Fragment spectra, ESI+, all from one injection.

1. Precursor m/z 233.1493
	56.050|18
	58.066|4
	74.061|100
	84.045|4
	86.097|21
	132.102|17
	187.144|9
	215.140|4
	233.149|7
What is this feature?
C10H21N2O4+; most likely C10H20N2O4 as [M+H]+. No structure assigned. Likely class: Carboxylic acids and derivatives. Collision energy 27.5.
Fragment ions: 56.050 C3H6N+; 74.061 C3H8NO+; 86.097 C5H12N+; 132.102 C6H14NO2+; 187.144 C9H19N2O2+ (CH2O2 lost); 233.149 precursor
Chance of each structure for C10H20N2O4 [M+H]+: Threonylleucine, CC(C)CC(NC(=O)C(N)C(C)O)C(=O)O: 30%; Thr-Ile, CCC(C)C(NC(=O)C(N)C(C)O)C(=O)O: 10%; none of these: 60%

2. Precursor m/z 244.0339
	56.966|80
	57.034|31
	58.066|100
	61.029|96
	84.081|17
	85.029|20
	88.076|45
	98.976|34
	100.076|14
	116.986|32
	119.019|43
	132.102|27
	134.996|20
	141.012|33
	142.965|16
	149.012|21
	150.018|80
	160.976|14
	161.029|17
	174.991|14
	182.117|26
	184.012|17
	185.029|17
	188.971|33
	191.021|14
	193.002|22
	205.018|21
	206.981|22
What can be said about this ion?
Mass differences fit C2H4O2 to 184.012. By mass alone: 85.029 C4H5O2+. Collision energy 27.5.

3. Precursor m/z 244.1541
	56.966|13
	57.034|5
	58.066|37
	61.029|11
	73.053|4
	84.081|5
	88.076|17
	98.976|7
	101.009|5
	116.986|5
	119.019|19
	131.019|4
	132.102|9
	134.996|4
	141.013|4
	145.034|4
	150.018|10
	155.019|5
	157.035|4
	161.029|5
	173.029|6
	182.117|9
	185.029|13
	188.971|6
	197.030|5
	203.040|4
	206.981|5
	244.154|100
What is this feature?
By mass alone: 132.102 C6H14NO2+, 88.076 C4H10NO+. Collision energy 27.5.

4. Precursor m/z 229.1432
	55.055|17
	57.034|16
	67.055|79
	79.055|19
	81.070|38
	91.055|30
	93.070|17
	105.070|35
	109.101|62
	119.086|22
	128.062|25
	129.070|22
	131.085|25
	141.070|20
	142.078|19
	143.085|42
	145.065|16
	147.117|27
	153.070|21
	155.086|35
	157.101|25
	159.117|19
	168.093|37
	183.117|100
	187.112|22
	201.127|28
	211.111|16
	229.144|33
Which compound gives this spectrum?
C12H21O4+; most likely C12H20O4 as [M+H]+. No structure assigned. Collision energy 27.5.
Fragment ions: 55.055 C4H7+; 57.034 C3H5O+; 67.055 C5H7+; 79.055 C6H7+; 81.070 C6H9+; 91.055 C7H7+; 93.070 C7H9+; 105.070 C8H9+; 109.101 C8H13+; 119.086 C9H11+; 128.062 C10H8+•; 129.070 C10H9+; 131.085 C10H11+ (C2H10O4 lost); 141.070 C11H9+ (CH12O4 lost); 142.078 C11H10+•; 143.085 C11H11+ (CH10O4 lost); 145.065 C10H9O+ (C2H12O3 lost); 147.117 C11H15+ (CH6O4 lost); 157.101 C12H13+ (H8O4 lost); 229.144 precursor

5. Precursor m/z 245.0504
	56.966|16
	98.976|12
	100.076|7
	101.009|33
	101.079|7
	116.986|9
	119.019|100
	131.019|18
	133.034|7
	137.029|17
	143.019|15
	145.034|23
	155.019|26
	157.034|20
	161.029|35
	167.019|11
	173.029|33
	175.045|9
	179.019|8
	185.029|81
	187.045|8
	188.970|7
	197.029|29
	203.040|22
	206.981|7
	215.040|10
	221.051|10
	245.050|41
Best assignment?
Mass differences fit CH2O to 215.040, C2H2O to 203.040, C2H4O2 to 185.029. Collision energy 27.5.

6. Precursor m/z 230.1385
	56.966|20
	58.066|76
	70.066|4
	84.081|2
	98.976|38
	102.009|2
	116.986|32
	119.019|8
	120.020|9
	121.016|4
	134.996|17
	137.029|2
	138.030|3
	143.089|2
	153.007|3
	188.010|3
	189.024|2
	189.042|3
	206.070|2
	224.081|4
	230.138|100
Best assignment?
Tentative composition C11H20NO4+. Collision energy 27.5.

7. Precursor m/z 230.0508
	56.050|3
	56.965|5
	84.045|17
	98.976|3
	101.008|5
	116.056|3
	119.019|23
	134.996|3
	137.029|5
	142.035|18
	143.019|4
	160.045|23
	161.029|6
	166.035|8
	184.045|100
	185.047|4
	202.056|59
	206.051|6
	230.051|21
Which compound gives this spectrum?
Mass differences fit CO to 202.056, CH2O2 to 184.045. Collision energy 27.5.

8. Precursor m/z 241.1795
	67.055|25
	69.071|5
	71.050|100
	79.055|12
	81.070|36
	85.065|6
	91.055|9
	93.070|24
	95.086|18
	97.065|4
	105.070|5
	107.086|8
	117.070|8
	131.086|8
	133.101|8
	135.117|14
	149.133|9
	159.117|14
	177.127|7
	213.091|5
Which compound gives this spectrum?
C14H25O3+; most likely C14H24O3 as [M+H]+. No structure assigned. Collision energy 27.5.
Fragment ions: 67.055 C5H7+; 69.071 C5H9+; 71.050 C4H7O+; 79.055 C6H7+; 81.070 C6H9+; 85.065 C5H9O+; 91.055 C7H7+; 93.070 C7H9+; 95.086 C7H11+; 97.065 C6H9O+; 105.070 C8H9+; 107.086 C8H11+; 117.070 C9H9+; 131.086 C10H11+; 135.117 C10H15+; 149.133 C11H17+ (C3H8O3 lost); 159.117 C12H15+ (C2H10O3 lost); 177.127 C12H17O+ (C2H8O2 lost)
Chance of each structure for C14H24O3 [M+H]+: methyl 12-methoxydodeca-9,11-dienoate, COC=CC=CCCCCCCCC(=O)OC: 21%; none of these: 79%

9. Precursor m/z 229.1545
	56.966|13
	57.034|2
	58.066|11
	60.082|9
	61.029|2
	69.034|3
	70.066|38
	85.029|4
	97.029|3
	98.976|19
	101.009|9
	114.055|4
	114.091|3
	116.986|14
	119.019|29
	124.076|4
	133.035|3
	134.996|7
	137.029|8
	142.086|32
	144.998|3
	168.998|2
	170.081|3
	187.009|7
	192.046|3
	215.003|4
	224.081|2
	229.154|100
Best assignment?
The ion is C11H21N2O3+. Collision energy 27.5.

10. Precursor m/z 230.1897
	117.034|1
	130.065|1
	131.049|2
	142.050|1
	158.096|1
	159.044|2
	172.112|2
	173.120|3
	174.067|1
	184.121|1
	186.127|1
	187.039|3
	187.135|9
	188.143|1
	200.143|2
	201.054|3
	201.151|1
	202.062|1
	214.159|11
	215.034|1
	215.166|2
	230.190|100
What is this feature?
C16H24N+; most likely C16H23N as [M+H]+. No structure assigned. Collision energy 27.5.
Fragment ions: 130.065 C9H8N+; 158.096 C11H12N+ (C5H12 lost); 172.112 C12H14N+ (C4H10 lost); 173.120 C12H15N+•; 186.127 C13H16N+ (C3H8 lost); 187.135 C13H17N+•; 188.143 C13H18N+ (C3H6 lost); 200.143 C14H18N+ (C2H6 lost); 214.159 C15H20N+ (CH4 lost); 215.166 C15H21N+•; 230.190 precursor

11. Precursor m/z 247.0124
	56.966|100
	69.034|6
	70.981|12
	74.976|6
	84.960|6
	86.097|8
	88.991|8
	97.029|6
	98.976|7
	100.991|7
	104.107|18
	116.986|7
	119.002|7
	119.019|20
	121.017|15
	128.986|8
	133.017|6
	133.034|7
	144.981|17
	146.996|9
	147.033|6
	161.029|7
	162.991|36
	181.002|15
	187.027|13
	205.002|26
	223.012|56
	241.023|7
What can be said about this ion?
Likely calcium adduct ion: CaC7H11O7+. Collision energy 27.5.

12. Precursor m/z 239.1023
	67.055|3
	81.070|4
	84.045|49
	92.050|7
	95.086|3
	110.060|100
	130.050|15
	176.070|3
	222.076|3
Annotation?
[M+H]+ of C11H14N2O4; a weak lead is 2-amino-5-(2-hydroxyanilino)-5-oxopentanoic acid, NC(CCC(=O)Nc1ccccc1O)C(=O)O or something close to it. Likely class: Carboxylic acids and derivatives. Collision energy 27.5.
Fragment ions: 84.045 C4H6NO+; 92.050 C6H6N+; 110.060 C6H8NO+; 130.050 C5H8NO3+
Chance of each structure for C11H14N2O4 [M+H]+: 2-amino-5-(2-hydroxyanilino)-5-oxopentanoic acid, NC(CCC(=O)Nc1ccccc1O)C(=O)O: 40%; gamma-Glutaminyl-4-hydroxybenzene, NC(CCC(=O)Nc1ccc(O)cc1)C(=O)O: 3%; none of these: 57%

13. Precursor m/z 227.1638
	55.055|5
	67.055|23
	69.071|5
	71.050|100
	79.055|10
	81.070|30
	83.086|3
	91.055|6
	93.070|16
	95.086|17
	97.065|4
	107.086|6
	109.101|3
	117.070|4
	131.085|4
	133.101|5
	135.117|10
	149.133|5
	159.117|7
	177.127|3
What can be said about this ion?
Tentatively the lipid FA 12:2;O methyl ester (C13H22O3, [M+H]+). Collision energy 27.5.
Fragment ions: 55.055 C4H7+; 67.055 C5H7+; 69.071 C5H9+; 71.050 C4H7O+; 79.055 C6H7+; 81.070 C6H9+; 91.055 C7H7+; 93.070 C7H9+; 95.086 C7H11+; 107.086 C8H11+; 117.070 C9H9+; 131.085 C10H11+ (C3H12O3 lost); 133.101 C10H13+ (C3H10O3 lost); 135.117 C10H15+ (C3H8O3 lost); 149.133 C11H17+ (C2H6O3 lost); 159.117 C12H15+ (CH8O3 lost)

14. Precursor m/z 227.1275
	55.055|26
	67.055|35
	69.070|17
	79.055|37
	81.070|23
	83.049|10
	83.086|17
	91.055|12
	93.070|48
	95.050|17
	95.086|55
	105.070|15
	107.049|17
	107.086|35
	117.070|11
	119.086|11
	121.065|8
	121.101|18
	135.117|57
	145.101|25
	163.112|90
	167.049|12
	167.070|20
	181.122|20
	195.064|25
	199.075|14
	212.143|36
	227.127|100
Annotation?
C12H19O4+; most likely C12H18O4 as [M+H]+. No structure assigned. Collision energy 27.5.
Fragment ions: 55.055 C4H7+; 67.055 C5H7+; 69.070 C5H9+; 79.055 C6H7+; 81.070 C6H9+; 83.049 C5H7O+; 83.086 C6H11+; 91.055 C7H7+; 93.070 C7H9+; 95.050 C6H7O+; 95.086 C7H11+; 105.070 C8H9+; 107.049 C7H7O+; 107.086 C8H11+; 117.070 C9H9+; 119.086 C9H11+; 121.065 C8H9O+; 121.101 C9H13+; 135.117 C10H15+ (C2H4O4 lost); 145.101 C11H13+ (CH6O4 lost); 163.112 C11H15O+ (CH2O2 + H2O lost); 167.070 C9H11O3+ (C3H8O lost); 181.122 C11H17O2+ (CH2O2 lost); 227.127 precursor

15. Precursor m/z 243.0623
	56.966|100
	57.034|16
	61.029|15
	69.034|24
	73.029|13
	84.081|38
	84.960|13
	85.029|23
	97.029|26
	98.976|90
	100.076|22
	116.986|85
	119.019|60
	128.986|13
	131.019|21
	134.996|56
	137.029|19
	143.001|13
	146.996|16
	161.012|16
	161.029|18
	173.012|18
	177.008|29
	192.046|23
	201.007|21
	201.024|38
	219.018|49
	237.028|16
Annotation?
By mass alone: 100.076 C5H10NO+, 97.029 C5H5O2+, 85.029 C4H5O2+, 84.081 C5H10N+. Commonly read as 84.081 (lysine or pipecolate immonium), though other structures fit. Collision energy 27.5.

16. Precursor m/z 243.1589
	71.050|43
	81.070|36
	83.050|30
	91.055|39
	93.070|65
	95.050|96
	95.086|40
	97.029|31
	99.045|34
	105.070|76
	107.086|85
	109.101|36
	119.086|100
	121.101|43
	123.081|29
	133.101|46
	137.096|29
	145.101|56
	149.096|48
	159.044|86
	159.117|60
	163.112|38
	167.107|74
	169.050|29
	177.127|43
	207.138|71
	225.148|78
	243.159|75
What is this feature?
Mass differences fit H2O to 225.148, 2 H2O to 207.138. By mass alone: 167.107 C10H15O2+, 137.096 C9H13O+, 123.081 C8H11O+, 121.101 C9H13+, 109.101 C8H13+, 107.086 C8H11+, 99.045 C5H7O2+, 97.029 C5H5O2+, 95.086 C7H11+, 95.050 C6H7O+, 93.070 C7H9+, 81.070 C6H9+. Collision energy 27.5.

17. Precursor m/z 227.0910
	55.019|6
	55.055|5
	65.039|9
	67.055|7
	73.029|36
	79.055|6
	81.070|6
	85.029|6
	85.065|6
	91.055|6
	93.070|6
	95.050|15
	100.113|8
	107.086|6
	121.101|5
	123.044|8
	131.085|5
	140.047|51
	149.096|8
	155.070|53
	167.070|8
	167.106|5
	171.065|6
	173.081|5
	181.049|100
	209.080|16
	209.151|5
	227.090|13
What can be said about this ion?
[M+H]+ of C11H14O5; best candidate, uncertain: COc1cc(C(=O)CCO)cc(OC)c1O. Likely class: Organooxygen compounds. Collision energy 27.5.
Fragment ions: 55.019 C3H3O+; 55.055 C4H7+; 65.039 C5H5+; 67.055 C5H7+; 73.029 C3H5O2+; 79.055 C6H7+; 81.070 C6H9+; 85.029 C4H5O2+; 85.065 C5H9O+; 91.055 C7H7+; 93.070 C7H9+; 95.050 C6H7O+; 107.086 C8H11+; 121.101 C9H13+; 123.044 C7H7O2+; 131.085 C10H11+ (CH4O5 lost); 140.047 C7H8O3+•; 149.096 C10H13O+ (CH2O4 lost); 155.070 C8H11O3+ (C3H4O2 lost); 167.070 C9H11O3+ (C2H4O2 lost); 171.065 C8H11O4+ (C3H4O lost); 173.081 C8H13O4+ (C3H2O lost); 181.049 C9H9O4+ (C2H6O lost); 209.080 C11H13O4+ (H2O lost); 227.090 precursor
Chance of each structure for C11H14O5 [M+H]+: COc1cc(C(=O)CCO)cc(OC)c1O: 66%; none of these: 34%

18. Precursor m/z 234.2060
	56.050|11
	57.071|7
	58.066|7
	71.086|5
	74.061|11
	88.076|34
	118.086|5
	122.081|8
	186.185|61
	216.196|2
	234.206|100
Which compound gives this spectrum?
[M+H]+ of C12H27NO3; best candidate, uncertain: N,N-bis(2-hydroxyethyl)octan-1-amine oxide, CCCCCCCC[N+]([O-])(CCO)CCO. Likely class: Organonitrogen compounds. Collision energy 27.5.
Fragment ions: 56.050 C3H6N+; 57.071 C4H9+; 58.066 C3H8N+; 71.086 C5H11+; 74.061 C3H8NO+; 88.076 C4H10NO+; 118.086 C5H12NO2+; 122.081 C4H12NO3+; 186.185 C11H24NO+ (CH4O2 lost); 234.206 precursor
Chance of each structure for C12H27NO3 [M+H]+: N,N-bis(2-hydroxyethyl)octan-1-amine oxide, CCCCCCCC[N+]([O-])(CCO)CCO: 53%; CCCCC(CC)C[N+]([O-])(CCO)CCO (in silico): 3%; none of these: 44%

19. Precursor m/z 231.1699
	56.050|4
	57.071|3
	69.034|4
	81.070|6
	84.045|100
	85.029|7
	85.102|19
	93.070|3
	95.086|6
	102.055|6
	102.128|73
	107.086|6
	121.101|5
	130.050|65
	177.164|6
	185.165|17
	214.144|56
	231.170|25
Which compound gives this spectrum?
[M+H]+ of C11H22N2O3; best candidate, uncertain: 2-amino-5-(hexylamino)-5-oxopentanoic acid, CCCCCCNC(=O)CCC(N)C(=O)O. Likely class: Carboxylic acids and derivatives. Collision energy 27.5.
Fragment ions: 81.070 C6H9+; 84.045 C4H6NO+; 85.029 C4H5O2+; 85.102 C6H13+; 95.086 C7H11+; 102.055 C4H8NO2+; 102.128 C6H16N+; 107.086 C8H11+; 121.101 C9H13+; 130.050 C5H8NO3+; 185.165 C10H21N2O+ (CH2O2 lost); 214.144 C11H20NO3+ (NH3 lost); 231.170 precursor
Chance of each structure for C11H22N2O3 [M+H]+: 2-amino-5-(hexylamino)-5-oxopentanoic acid, CCCCCCNC(=O)CCC(N)C(=O)O: 55%; none of these: 45%
